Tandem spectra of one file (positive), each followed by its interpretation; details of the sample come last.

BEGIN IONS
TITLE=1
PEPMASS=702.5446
86.099 5
97.100 5 C7H13+
98.985 5 H4O4P+
104.108 4
147.118 5 C11H15+
172.115 4
181.121 4 C11H17O2+
184.076 100
217.141 5
257.247 4 C16H33O2+
265.253 9 C18H33O+
267.284 5
279.273 6
299.144 4
302.309 6
311.265 5
313.270 8 C19H37O3+
335.018 4
339.289 45 C21H39O3+
340.292 22
364.260 14
438.289 4
442.193 4
480.336 4
561.526 9 C37H69O3+ loss of C2H8NO4P
561.905 4
563.531 9
564.529 6
END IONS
Tentative composition C39H77NO7P+. Class: Glycerophospholipids. RT = 6.8 min

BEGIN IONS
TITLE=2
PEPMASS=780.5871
135.132 9
145.108 6
161.135 11
184.076 100
199.144 6
220.152 7 C10H22NO4+
243.141 6
307.300 5 C21H39O+
327.327 6 C21H43O2+
337.277 9
339.300 8
356.297 7 C24H38NO+
361.274 6 C23H37O3+
364.284 7 C22H38NO3+
385.267 10
387.288 8 C25H39O3+
389.309 33
390.307 7
392.293 32
420.333 6
461.295 6
462.293 6 C23H45NO6P+
482.237 6
593.802 6
637.558 5 C43H73O3+ loss of C2H10NO4P
641.571 8
732.425 6
763.517 6
END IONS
Tentative composition C45H83NO7P+. RT = 6.9 min

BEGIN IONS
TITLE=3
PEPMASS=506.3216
95.090 29
97.067 6
97.101 14 C7H13+
105.075 8
120.095 12
121.103 15
123.119 14
125.005 7
133.105 13
135.118 7
151.984 6
172.961 10
177.998 10
184.074 22
225.162 6
263.124 9
291.884 6
302.162 6
334.301 8
340.301 13 C24H38N+ loss of CH11O7P
365.301 100 C23H41O3+ loss of C2H8NO4P
366.308 15
367.302 8
371.229 9
384.252 8
406.961 9
445.272 23 C23H42O6P+ loss of C2H7NO
461.237 7
END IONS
Tentative composition C25H49NO7P+. Class: Glycerophospholipids. RT = 6.9 min

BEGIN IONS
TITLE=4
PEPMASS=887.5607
104.111 10
184.071 16
195.004 7 C5H8O6P+
199.149 7 C15H19+
203.179 11 C15H23+
282.177 7
283.020 52 C8H12O9P+
339.287 11 C21H39O3+
341.299 43
603.528 12
606.556 8
607.823 7
613.494 7 C36H70O5P+
625.523 15 C41H69O4+
626.518 22
627.533 91 C41H71O4+
628.536 29
629.542 100
630.546 19
631.560 15
690.365 9
704.687 7
776.044 9
814.934 9
828.473 8
883.530 7
885.558 10
887.571 13 C47H84O13P+ (precursor)
END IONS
Ion C47H84O13P+, likely [M+H]+ of C47H83O13P; structure open. Class: Glycerophospholipids. RT = 7.0 min

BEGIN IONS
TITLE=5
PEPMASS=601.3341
127.039 7 C6H7O3+
135.115 8
156.073 6
173.011 6
212.995 7 C8H6O5P+
229.053 11 C6H13O9+
261.024 6 C9H9O9+
285.277 5 C18H37O2+
295.150 5 C16H23O5+
338.180 6
339.294 12
341.303 100 C21H41O3+
342.311 18
343.311 6
344.187 6
347.307 5
363.053 7
392.906 6
419.738 9
427.301 7 C24H43O6+ loss of C3H11O6P
451.183 7
462.270 6
472.741 8
476.294 6
479.339 5
485.266 8 C25H42O7P+ loss of C2H12O5
497.215 6
518.360 8
END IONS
A weak lead: LPI 18:0, C27H53O12P, [M+H]+. RT = 7.0 min

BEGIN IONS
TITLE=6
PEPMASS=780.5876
83.092 7
109.104 5
135.117 10 C10H15+
171.116 6 C13H15+
184.075 100
307.298 8 C21H39O+
337.268 10
338.280 7
338.357 5
339.305 7 C25H39+
361.269 7
361.316 6
362.269 5 C22H36NO3+
363.284 8
373.382 5 C27H49+
385.269 9
386.280 5
387.291 8
389.301 36 C25H41O3+
392.289 13 C20H43NO4P+
393.296 9 C24H41O4+
446.336 5 C24H49NO4P+
459.725 6
460.216 5
549.255 5
593.532 5 C41H69O2+ loss of C4H14NO5P
614.004 7
688.518 6
END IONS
Tentative composition C45H83NO7P+. Class: Glycerophospholipids. RT = 7.0 min

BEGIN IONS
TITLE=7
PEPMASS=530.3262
86.102 5
93.070 5 C7H9+
95.083 5
104.111 13
107.121 5
140.068 6
146.982 15
149.133 5 C11H17+
163.147 6 C12H19+
177.001 5
191.143 6 C13H19O+
192.108 5
195.003 7 C5H8O6P+
215.178 5 C16H23+
267.118 5 C21H15+
284.182 4
308.945 7
339.290 12 C21H39O3+ loss of C6H10NO4P
340.303 7
361.262 5
389.312 8
457.212 6
471.282 100 C25H44O6P+ loss of C2H5NO
472.289 23
473.284 7
480.206 5
498.242 5
506.388 5
END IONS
Ion formula C27H49NO7P+; adduct and structure open. Class: Glycerophospholipids. This scan alone may not settle the call. RT = 7.0 min

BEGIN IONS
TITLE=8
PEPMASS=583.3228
81.076 7
93.072 9
96.090 9
97.104 9
98.988 10
109.030 13 C6H5O2+
145.050 8 C6H9O4+
151.149 11 C11H19+
155.011 100 C3H8O5P+
156.021 7
161.133 7 C12H17+
171.116 9 C13H15+
198.975 7
209.075 7
231.165 9
266.290 7
267.269 9 C18H35O+
300.315 6
317.060 8
341.306 73 C21H41O3+
382.329 8
398.368 9
457.130 7
459.256 9
489.246 8 C20H42O11P+ loss of C7H10
562.019 8
565.306 8
581.401 7
END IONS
A weak lead: LPI 18:0, C27H53O12P, [M+H-H2O]+. RT = 7.1 min

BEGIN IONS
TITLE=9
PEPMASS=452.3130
98.986 5
109.106 4
154.946 3
155.012 2
190.967 3
272.928 2
280.300 100 C19H38N+ loss of C3H9O6P
281.305 16
298.314 12
299.311 3
378.278 6 C19H41NO4P+ loss of C3H6O2
379.285 2
434.299 4 C22H45NO5P+ loss of H2O
END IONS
A weak lead: LPE O-17:1, C22H46NO6P, [M+H]+. RT = 7.1 min

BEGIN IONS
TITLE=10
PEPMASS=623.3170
176.995 5
195.003 5
203.052 11 C6H12NaO6+
264.271 3
265.005 26
283.018 47
323.139 3
339.047 4
341.305 60 C21H41O3+
342.309 11
343.309 3
354.931 3
357.059 9 C11H18O11P+
358.068 3
381.299 4
439.336 3
443.251 36 C21H41NaO6P+ loss of C6H12O6
444.249 9
444.289 3
461.264 19
462.258 7
475.227 3
491.271 3 C22H45NaO8P+ loss of C5H8O4
540.009 4
567.280 3
605.298 8
606.305 5
623.317 100 C27H53NaO12P+ (precursor)
END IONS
A weak lead: LPI 18:0, C27H53O12P, [M+Na]+. RT = 7.1 min

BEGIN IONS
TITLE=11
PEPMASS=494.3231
81.071 7
95.088 5
104.109 47
109.106 6
135.119 11
143.110 7
155.013 9
181.030 6
184.071 52
199.061 7
240.095 6
242.051 8
255.159 6 C14H23O4+
284.180 7
303.998 9
313.278 9
318.298 8 C18H40NO3+ loss of C6H9O4P
322.309 9 C21H40NO+ loss of C3H9O6P
337.208 7
353.306 100 C22H41O3+ loss of C2H8NO4P
354.307 43
355.120 7
393.311 6 C21H46O4P+ loss of C3H3NO3
440.033 7
451.178 6
469.188 7
471.252 8
492.315 5
END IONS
Tentative composition C24H49NO7P+. Class: Glycerophospholipids. RT = 7.1 min

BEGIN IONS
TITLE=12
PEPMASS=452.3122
95.090 2
120.108 2
151.039 2
155.010 4 C3H8O5P+
196.074 3
280.300 100 C19H38N+ loss of C3H9O6P
281.299 17
282.306 5
298.313 16
299.319 4
335.181 3
409.220 2
434.298 5 C22H45NO5P+ loss of H2O
452.309 5 C22H47NO6P+ (precursor)
END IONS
A weak lead: LPE O-17:1, C22H46NO6P, [M+H]+. RT = 7.1 min

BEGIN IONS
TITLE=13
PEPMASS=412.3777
102.093 32
104.107 8 C5H14NO+
119.087 50
119.137 6
123.122 12
145.017 7
166.162 9
167.105 7 C10H15O2+
172.956 9
181.090 6
184.167 13
190.964 22
197.093 5
255.233 100 C16H31O2+ loss of C9H19NO
256.243 31
272.257 12 C16H34NO2+ loss of C9H16O
312.287 95 C19H38NO2+ loss of C6H12O
339.225 8
339.308 7
341.175 10
367.196 7
412.375 8 C25H50NO3+ (precursor)
END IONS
Tentative composition C25H50NO3+. RT = 7.2 min

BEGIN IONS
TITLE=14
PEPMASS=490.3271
82.068 3
93.076 5
95.092 7
96.088 4
98.988 4
104.112 3
109.106 4
121.102 3
155.011 11
182.191 3
192.176 3
194.187 3
198.060 3
206.192 3
216.060 4
248.237 3
318.314 100 C22H40N+ loss of C3H9O6P
318.367 3
319.321 20
322.311 3
336.323 49 C22H42NO+ loss of C3H7O5P
337.327 6
353.303 25 C22H41O3+ loss of C3H8NO3P
416.290 16 C22H43NO4P+ loss of C3H6O2
417.299 5
472.322 4
473.312 3
490.323 6 C25H49NO6P+ (precursor)
END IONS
Ion C25H49NO6P+, likely [M+H]+ of C25H48NO6P; structure open. Class: Glycerophospholipids. RT = 7.2 min.
Possible structures for C25H48NO6P [M+H]+ (probability): CCC=CCC=CCC=CCCCCCCCCCCNCCOP(=O)(O)OCC(O)CO (in silico): 0.06; CCCCCCCCC=CCCCCCCCCC#COCC(O)COP(=O)(O)OCCN: 0.04; none of these: 0.90

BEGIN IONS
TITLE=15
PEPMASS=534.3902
86.096 6 C5H12N+
104.109 50
105.111 18
125.003 8
133.087 5
137.065 4
181.025 11 C5H10O5P+
184.075 100
184.107 8
185.077 5
191.068 4
221.183 6
223.212 6
224.117 4
227.130 4
233.152 4 C15H21O2+
240.095 7
279.220 4
281.107 4
282.278 4
319.240 4
330.980 5
369.334 4 C23H45O3+ loss of C5H12NO3P
391.324 4
473.231 6
531.348 4
532.377 12
534.390 42 C28H57NO6P+ (precursor)
END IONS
Ion C28H57NO6P+, likely [M+H]+ of C28H56NO6P; structure open. Class: Glycerophospholipids. RT = 7.2 min

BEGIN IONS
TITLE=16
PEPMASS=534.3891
86.098 18
95.089 5
99.048 7
103.057 4
104.109 60
121.103 6
125.002 26
125.073 6
130.087 7 C6H12NO2+
135.115 4 C10H15+
181.022 7
183.068 6
184.073 100
185.076 5
201.112 5
203.192 6
235.068 5
258.105 4
265.983 5
268.296 5
282.283 4
284.931 5
363.200 5
405.276 5 C21H42O5P+ loss of C7H15NO
465.372 5
515.383 5
532.377 18
534.389 26 C28H57NO6P+ (precursor)
END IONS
Ion C28H57NO6P+, likely [M+H]+ of C28H56NO6P; structure open. Class: Glycerophospholipids. RT = 7.3 min

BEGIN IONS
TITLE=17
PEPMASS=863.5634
97.104 5
146.985 5 C4H4O4P+
149.137 5
151.150 5
174.144 5
184.078 10
185.079 12 C9H13O4+
203.177 5 C15H23+
237.135 7 C10H21O6+
265.261 11
293.134 5 C23H17+
301.134 5
382.285 6
427.179 5
521.509 6 C38H65+
530.714 8
546.347 5
601.513 13
602.516 9
603.534 100 C39H71O4+
604.536 27
605.548 54 C39H73O4+
606.549 19
640.556 5
804.974 5
855.480 6
859.604 5
861.160 7
END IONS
Ion C45H84O13P+, likely [M+H]+ of C45H83O13P; structure open. Class: Glycerophospholipids. RT = 7.3 min

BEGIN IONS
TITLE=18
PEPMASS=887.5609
95.088 7
109.102 7 C8H13+
184.074 17
203.185 9
223.166 7 C12H24NaO2+
227.103 7
268.319 6
283.017 51
293.211 7
313.218 7 C21H29O2+
341.304 12 C21H41O3+
341.396 6
346.282 7
397.745 7
455.201 8
625.513 17
626.517 11
627.535 89
628.530 36
629.546 100
630.554 33
631.553 6
734.916 7
768.609 6
884.737 6
885.542 16
885.753 8
887.557 8 C45H85NaO13P+ (precursor)
END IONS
Likely the lipid PI 36:1 (C45H85O13P, [M+Na]+). RT = 7.3 min

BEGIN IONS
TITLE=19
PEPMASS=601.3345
98.991 5
112.077 6
155.012 14
171.077 8 C5H16O4P+
171.118 6 C13H15+
173.128 10
183.180 6
187.151 7
213.111 5 C11H17O4+
219.135 9
221.085 5
261.035 11
263.966 5
267.289 6
268.295 26
269.303 9
270.299 5
332.211 5
339.276 7
341.302 100 C21H41O3+
342.306 20
342.341 5
368.184 7
381.285 6 C19H41O7+
422.276 6
456.089 5
467.048 5
508.220 6
END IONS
A weak lead: LPI 18:0, C27H53O12P, [M+H]+. RT = 7.3 min

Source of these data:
Sample origin: Homo sapiens
Mass spectrometer: maXis
This injection: method: Bruker maXis Impact II, C18 reversed-phase LC-MS/MS; extract: ethyl acetate and methanol; material: sputum; clinical group: cystic fibrosis
Dataset: Longitudinal CF Sputum Samples
